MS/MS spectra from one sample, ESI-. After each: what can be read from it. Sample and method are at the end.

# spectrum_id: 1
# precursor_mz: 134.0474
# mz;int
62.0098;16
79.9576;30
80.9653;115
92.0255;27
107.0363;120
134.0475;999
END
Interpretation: [M-H]- of C5H5N5, probably Adenine, Nc1nc[nH]c2ncnc1-2. It comes off at 2.1 min. CE 77.

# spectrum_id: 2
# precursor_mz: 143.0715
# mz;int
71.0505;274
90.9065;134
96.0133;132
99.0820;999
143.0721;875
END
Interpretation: [M-H]- of C7H12O3; best candidate, uncertain: 7-oxoheptanoic acid, O=CCCCCCC(=O)O. Confidence 0.53. It comes off at 2.1 min. CE 77.
Annotated peaks: 71.0505 C4H7O- loss of C3H4O2; 99.0820 C6H11O- loss of CO2; 143.0721 C7H11O3- (precursor)
Possible structures for C7H12O3 [M-H]- (probability): 53% 7-oxoheptanoic acid, O=CCCCCCC(=O)O; 6% 7-hydroxyhept-2-enoic acid, O=C(O)C=CCCCCO; 41% none of these

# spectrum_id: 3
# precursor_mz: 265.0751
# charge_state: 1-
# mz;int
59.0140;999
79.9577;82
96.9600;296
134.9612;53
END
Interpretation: Ion C10H17O6S-, likely [M-H]- of C10H18O6S; structure open. This scan alone may not settle the call. Confidence 0.74. It comes off at 2.1 min. CE 77.
Annotated peaks: 59.0140 C2H3O2-; 96.9600 HO4S-

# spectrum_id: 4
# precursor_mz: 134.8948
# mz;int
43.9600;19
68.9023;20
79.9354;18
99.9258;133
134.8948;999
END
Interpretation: Reads as inorganic or metal-containing ion. Confidence 0.65. The spectrum may be mixed. It comes off at 2.1 min. CE 77.

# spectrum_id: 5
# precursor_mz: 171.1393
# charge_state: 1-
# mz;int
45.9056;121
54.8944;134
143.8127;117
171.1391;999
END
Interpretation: Tentative composition C10H19O2-. It comes off at 2.1 min. CE 77.

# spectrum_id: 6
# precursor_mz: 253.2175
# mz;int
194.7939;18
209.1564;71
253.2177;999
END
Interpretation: The ion is C16H29O2-. This scan alone may not settle the call. It comes off at 2.1 min. CE 77.

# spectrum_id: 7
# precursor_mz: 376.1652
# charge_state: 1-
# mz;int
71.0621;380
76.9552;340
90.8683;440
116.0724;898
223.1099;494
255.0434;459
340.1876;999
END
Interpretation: Ion C16H27ClN3O5-, likely [M+Cl]- of C16H27N3O5; structure open. Another ion of the same compound would help confirm this. Confidence 0.88. It comes off at 2.1 min. CE 77.
Annotated peaks: 71.0621 C3H7N2-; 116.0724 C5H10NO2-; 340.1876 C16H26N3O5- loss of HCl

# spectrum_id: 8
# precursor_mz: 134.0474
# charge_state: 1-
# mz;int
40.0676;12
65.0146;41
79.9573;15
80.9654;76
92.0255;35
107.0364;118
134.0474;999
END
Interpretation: [M-H]- of C5H5N5, probably Adenine, Nc1nc[nH]c2ncnc1-2. Confidence 0.90. It comes off at 2.1 min. CE 77.
Annotated peaks: 65.0146 C3HN2- loss of C2H3N3; 92.0255 C4H2N3- loss of CH2N2; 107.0364 C4H3N4- loss of HCN; 134.0474 C5H4N5- (precursor)
Possible structures for C5H5N5 [M-H]- (probability): 90% Adenine, Nc1nc[nH]c2ncnc1-2; 10% none of these

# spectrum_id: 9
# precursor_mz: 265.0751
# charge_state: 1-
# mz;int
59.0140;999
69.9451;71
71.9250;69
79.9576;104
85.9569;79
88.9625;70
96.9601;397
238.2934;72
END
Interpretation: Ion C10H17O6S-, likely [M-H]- of C10H18O6S; structure open. This scan alone may not settle the call. Confidence 0.74. It comes off at 2.2 min. CE 77.
Annotated peaks: 59.0140 C2H3O2-; 96.9601 HO4S-

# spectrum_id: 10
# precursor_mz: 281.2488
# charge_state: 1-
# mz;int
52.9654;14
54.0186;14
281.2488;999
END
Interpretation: The ion is C18H33O2-. This scan alone may not settle the call. It comes off at 2.2 min. CE 77.

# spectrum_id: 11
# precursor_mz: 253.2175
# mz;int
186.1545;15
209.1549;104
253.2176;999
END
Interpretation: Ion C16H29O2-, likely [M-H]- of C16H30O2; structure open. This scan alone may not settle the call. Confidence 0.78. It comes off at 2.2 min. CE 77.
Annotated peaks: 209.1549 C13H21O2- loss of C3H8; 253.2176 C16H29O2- (precursor)

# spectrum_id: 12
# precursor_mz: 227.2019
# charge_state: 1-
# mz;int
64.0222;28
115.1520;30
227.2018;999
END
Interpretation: Tentative composition C14H27O2-. This scan alone may not settle the call. It comes off at 2.2 min. CE 77.

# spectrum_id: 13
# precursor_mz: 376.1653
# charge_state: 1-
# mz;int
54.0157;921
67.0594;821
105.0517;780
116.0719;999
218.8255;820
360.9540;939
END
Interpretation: The ion is C16H27ClN3O5-. Another ion of the same compound would help confirm this. Much of the strong signal is not assigned to this ion. It comes off at 2.2 min. CE 77.

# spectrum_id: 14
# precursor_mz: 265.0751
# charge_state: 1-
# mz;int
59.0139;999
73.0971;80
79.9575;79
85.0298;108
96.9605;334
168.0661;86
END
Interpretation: Ion C10H17O6S-, likely [M-H]- of C10H18O6S; structure open. This scan alone may not settle the call. Confidence 0.74. It comes off at 2.2 min. CE 77.
Annotated peaks: 59.0139 C2H3O2-; 85.0298 C4H5O2-; 96.9605 HO4S-

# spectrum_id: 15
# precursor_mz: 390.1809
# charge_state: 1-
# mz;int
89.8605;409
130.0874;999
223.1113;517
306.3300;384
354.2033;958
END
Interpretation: Ion C17H29ClN3O5-, likely [M+Cl]- of C17H29N3O5; structure open. This scan alone may not settle the call. Confidence 0.72. It comes off at 2.2 min. CE 77.
Annotated peaks: 130.0874 C6H12NO2-; 223.1113 C10H20ClO3-; 354.2033 C17H28N3O5- loss of HCl

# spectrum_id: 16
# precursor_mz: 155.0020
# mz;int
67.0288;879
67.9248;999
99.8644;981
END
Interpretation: Tentative composition C3H7O5S-. This scan alone may not settle the call. Much of the strong signal is not assigned to this ion. It comes off at 2.2 min. CE 77.

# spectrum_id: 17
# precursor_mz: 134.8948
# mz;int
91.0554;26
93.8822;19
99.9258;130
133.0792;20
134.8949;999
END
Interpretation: Reads as inorganic or metal-containing ion. Confidence 0.65. The spectrum may be mixed. It comes off at 2.2 min. CE 77.

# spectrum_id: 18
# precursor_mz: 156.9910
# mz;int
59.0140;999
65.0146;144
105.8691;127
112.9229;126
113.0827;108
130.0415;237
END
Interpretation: Precursor loses H3PO4 to 59.0140. No formula scored well. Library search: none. The spectrum may be mixed. It comes off at 2.2 min. CE 77.

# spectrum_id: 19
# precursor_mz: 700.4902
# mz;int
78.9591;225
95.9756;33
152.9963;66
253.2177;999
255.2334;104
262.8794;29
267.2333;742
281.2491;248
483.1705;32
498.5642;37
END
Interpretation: Ion C38H71NO8P-, likely [M-H]- of C38H72NO8P; structure open. Class: Glycerophospholipids. This scan alone may not settle the call. Confidence 0.92. It comes off at 2.3 min. CE 77.
Annotated peaks: 78.9591 O3P-; 152.9963 C3H6O5P-; 253.2177 C16H29O2-; 255.2334 C16H31O2-; 267.2333 C17H31O2-; 281.2491 C18H33O2-

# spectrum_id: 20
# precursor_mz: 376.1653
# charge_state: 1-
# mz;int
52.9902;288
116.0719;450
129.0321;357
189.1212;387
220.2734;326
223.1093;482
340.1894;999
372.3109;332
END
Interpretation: The ion is C16H27ClN3O5-. Another ion of the same compound would help confirm this. It comes off at 2.3 min. CE 77.

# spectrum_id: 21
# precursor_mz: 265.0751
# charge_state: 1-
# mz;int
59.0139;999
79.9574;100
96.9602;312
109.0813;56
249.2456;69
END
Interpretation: Tentative composition C10H17O6S-. This scan alone may not settle the call. Confidence 0.87. It comes off at 2.3 min. CE 77.
Annotated peaks: 59.0139 C2H3O2-; 96.9602 HO4S-

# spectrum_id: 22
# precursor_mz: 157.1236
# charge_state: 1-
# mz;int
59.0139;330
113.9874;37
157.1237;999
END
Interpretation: Ion C9H17O2-, likely [M-H]- of C9H18O2; structure open. This scan alone may not settle the call. Confidence 0.84. It comes off at 2.3 min. CE 77.
Annotated peaks: 59.0139 C2H3O2- loss of C7H14; 157.1237 C9H17O2- (precursor)
Possible structures for C9H18O2 [M-H]- (probability): 31% Heptyl acetate, CCCCCCCOC(C)=O; 69% none of these

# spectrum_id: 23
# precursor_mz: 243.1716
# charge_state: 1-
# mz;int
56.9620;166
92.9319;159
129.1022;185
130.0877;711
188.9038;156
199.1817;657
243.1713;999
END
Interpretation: Ion C12H23N2O3-, likely [M-H]- of C12H24N2O3; structure open. Class: Carboxylic acids and derivatives. Confidence 0.96. It comes off at 2.3 min. CE 77.
Annotated peaks: 130.0877 C6H12NO2-; 199.1817 C11H23N2O- loss of CO2; 243.1713 C12H23N2O3- (precursor)
Possible structures for C12H24N2O3 [M-H]- (probability): 30% Leucylleucine, CC(C)CC(N)C(=O)NC(CC(C)C)C(=O)O; 13% H-Leu-Ile-OH, CCC(C)C(NC(=O)C(N)CC(C)C)C(=O)O; 5% H-Ile-Leu-OH, CCC(C)C(N)C(=O)NC(CC(C)C)C(=O)O; 4% Isoleucylisoleucine, CCC(C)C(N)C(=O)NC(C(=O)O)C(C)CC; 48% none of these

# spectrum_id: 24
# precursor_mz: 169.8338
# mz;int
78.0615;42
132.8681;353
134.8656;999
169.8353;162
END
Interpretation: Reads as inorganic or metal-containing ion. This scan alone may not settle the call. Confidence 0.78. It comes off at 2.3 min. CE 77.

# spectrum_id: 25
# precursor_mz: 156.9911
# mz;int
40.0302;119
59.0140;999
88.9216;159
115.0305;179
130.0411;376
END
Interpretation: Precursor loses H3PO4 to 59.0140. No formula scored well. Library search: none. The spectrum may be mixed. It comes off at 2.3 min. CE 77.

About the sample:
Sample origin: Escherichia coli
MS platform: Thermo Orbitrap Exploris 240
Preparation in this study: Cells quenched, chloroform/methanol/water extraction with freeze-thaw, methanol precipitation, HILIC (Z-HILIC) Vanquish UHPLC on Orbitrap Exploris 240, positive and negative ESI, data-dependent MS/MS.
Material: bacterial cell pellet
Dose: 4x MIC
Time: 2 h
Strain: clinical isolate
This injection: sample source: E coli bacteria medium supernatant
Dataset: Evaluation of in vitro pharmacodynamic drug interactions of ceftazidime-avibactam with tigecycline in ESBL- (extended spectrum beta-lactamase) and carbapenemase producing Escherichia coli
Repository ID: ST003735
